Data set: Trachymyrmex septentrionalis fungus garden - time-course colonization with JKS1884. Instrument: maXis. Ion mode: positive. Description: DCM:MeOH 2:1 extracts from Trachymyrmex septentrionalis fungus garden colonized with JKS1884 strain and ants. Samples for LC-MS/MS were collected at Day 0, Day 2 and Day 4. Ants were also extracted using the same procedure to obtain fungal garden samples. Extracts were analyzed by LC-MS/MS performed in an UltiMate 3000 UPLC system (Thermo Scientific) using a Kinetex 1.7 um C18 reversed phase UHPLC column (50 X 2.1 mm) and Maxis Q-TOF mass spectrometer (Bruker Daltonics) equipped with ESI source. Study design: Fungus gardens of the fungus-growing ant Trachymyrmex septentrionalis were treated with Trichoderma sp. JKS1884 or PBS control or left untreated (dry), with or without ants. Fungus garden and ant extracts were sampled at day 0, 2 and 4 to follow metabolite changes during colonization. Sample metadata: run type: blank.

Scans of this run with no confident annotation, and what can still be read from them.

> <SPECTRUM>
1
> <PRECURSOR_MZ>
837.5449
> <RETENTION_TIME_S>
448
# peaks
	96.094 7
	97.102 5 = C7H13+
	123.124 16
	135.113 5
	146.983 11
	239.240 18 = C16H31O+
	262.045 7
	265.255 21 = C18H33O+
	266.256 8
	285.025 5 = C11H9O9+
	339.286 9
	575.506 19 = C37H67O4+
	576.526 5
	577.519 100 = C37H69O4+
	578.524 50
	579.524 14
	597.499 7
	708.548 5
	721.485 11 = C41H70O8P+
	722.525 5
	780.552 19
	781.556 9
-> Likely formula C43H81O13P ([M+H]+, ion C43H82O13P+).

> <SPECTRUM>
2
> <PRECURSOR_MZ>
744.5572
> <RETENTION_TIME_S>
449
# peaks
	109.108 8
	111.109 5
	120.964 6
	135.121 6
	137.132 5 = C10H17+
	164.014 11
	184.074 100 = C5H15NO4P+
	185.081 6 = C9H13O4+
	245.220 5
	263.232 6
	265.251 9
	266.255 6
	267.272 7
	339.283 7
	341.307 8 = C21H41O3+
	561.512 5
	577.515 7
	578.522 5
	601.527 6
	603.531 60
	604.536 27
	605.541 25
-> Best ion formula, uncertain: C41H79NO8P+. This scan alone may not settle the call.

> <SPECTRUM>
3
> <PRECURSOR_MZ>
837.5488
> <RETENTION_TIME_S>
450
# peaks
	109.108 8
	131.069 3
	135.125 5
	146.985 10 = C4H4O4P+
	149.130 4
	164.990 4
	167.152 4
	184.075 23 = C9H12O4+•
	239.246 6
	240.237 5
	241.190 5
	263.229 4
	265.250 14
	313.264 6
	575.499 6
	577.520 100 = C37H69O4+
	578.520 27
	579.522 8
	597.480 4 = C35H65O7+
	598.498 5
	721.479 5
	780.564 7
-> Likely formula C43H81O13P ([M+H]+, ion C43H82O13P+).
